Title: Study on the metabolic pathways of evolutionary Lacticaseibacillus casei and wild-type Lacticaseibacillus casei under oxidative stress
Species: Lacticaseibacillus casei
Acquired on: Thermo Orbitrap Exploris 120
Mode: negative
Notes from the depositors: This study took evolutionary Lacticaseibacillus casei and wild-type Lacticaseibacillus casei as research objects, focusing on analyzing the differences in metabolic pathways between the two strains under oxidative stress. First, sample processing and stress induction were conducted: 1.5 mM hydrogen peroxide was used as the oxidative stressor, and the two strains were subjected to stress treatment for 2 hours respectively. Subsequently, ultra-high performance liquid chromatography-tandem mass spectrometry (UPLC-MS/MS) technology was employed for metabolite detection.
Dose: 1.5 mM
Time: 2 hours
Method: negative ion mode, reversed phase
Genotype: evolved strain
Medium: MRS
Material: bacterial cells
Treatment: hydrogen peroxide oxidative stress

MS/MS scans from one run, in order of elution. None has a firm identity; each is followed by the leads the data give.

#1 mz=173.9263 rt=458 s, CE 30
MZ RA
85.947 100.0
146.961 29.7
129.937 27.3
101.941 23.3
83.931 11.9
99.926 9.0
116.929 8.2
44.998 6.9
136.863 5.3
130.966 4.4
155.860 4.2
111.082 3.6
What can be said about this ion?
Likely inorganic or metal-containing ion.

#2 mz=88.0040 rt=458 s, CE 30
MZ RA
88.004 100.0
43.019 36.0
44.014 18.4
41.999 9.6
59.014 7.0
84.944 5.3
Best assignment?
Neutral losses: CO2 to 44.014, CH2O2 to 41.999. No confident formula. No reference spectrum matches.

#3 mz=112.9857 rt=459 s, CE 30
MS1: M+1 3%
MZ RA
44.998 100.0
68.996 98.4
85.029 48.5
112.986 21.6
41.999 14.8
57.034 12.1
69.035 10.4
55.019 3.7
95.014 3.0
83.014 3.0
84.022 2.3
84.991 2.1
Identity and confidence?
The ion is C2F3O2-. Some main peaks are unassigned, so the spectrum may be mixed.

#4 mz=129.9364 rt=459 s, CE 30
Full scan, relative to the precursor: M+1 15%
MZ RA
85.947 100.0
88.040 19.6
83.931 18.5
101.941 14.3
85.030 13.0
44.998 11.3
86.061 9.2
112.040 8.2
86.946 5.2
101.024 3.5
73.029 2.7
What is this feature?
Likely inorganic or metal-containing ion.

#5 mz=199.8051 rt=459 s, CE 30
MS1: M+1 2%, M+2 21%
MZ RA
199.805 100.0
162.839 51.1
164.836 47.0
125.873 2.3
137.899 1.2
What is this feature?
Likely inorganic or metal-containing ion. A better scan would help confirm this.

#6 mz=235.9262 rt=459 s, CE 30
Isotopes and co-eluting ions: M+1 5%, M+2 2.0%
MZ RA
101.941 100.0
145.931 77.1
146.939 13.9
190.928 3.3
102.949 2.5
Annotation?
Likely inorganic or metal-containing ion.

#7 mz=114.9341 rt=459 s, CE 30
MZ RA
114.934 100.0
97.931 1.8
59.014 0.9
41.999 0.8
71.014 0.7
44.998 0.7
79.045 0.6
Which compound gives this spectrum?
Likely inorganic or metal-containing ion. A better scan would help confirm this.

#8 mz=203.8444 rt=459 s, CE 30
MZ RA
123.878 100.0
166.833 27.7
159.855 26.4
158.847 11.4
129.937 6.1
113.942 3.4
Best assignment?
Likely inorganic or metal-containing ion.

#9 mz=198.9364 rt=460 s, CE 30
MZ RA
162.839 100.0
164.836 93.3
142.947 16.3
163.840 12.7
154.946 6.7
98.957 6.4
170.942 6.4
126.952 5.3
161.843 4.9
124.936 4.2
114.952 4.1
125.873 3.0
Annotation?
Likely inorganic or metal-containing ion. The spectrum may be mixed.

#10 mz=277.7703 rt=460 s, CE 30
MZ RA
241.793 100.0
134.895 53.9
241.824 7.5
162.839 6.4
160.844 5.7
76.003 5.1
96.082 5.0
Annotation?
Likely inorganic or metal-containing ion.

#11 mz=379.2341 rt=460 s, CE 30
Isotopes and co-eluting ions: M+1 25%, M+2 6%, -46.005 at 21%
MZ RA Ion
333.229 100.0 C17H33O6- (CH2O2 lost)
290.801 21.9
246.807 21.2
245.885 15.4
134.145 15.2
264.821 15.0
Identity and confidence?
The ion is C18H35O8-. A better scan would help confirm this.

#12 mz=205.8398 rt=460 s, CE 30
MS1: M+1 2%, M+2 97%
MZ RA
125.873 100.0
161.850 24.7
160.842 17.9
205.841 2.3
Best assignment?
Likely inorganic or metal-containing ion.

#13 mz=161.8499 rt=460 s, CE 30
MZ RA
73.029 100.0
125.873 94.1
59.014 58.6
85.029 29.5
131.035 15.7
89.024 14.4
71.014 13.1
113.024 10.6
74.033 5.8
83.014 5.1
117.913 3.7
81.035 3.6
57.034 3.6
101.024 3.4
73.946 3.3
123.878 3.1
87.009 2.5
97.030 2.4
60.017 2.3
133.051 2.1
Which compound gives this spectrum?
Neutral losses: HCl to 125.873. No confident formula. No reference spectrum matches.

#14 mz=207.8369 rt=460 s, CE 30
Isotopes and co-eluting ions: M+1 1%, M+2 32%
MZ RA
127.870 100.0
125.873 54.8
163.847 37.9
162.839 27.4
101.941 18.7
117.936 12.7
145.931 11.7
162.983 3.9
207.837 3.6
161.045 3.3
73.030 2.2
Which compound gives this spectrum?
Likely inorganic or metal-containing ion.

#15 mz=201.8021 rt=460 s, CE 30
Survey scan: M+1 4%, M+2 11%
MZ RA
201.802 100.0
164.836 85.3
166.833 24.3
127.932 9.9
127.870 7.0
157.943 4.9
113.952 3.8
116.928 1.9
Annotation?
Likely inorganic or metal-containing ion.
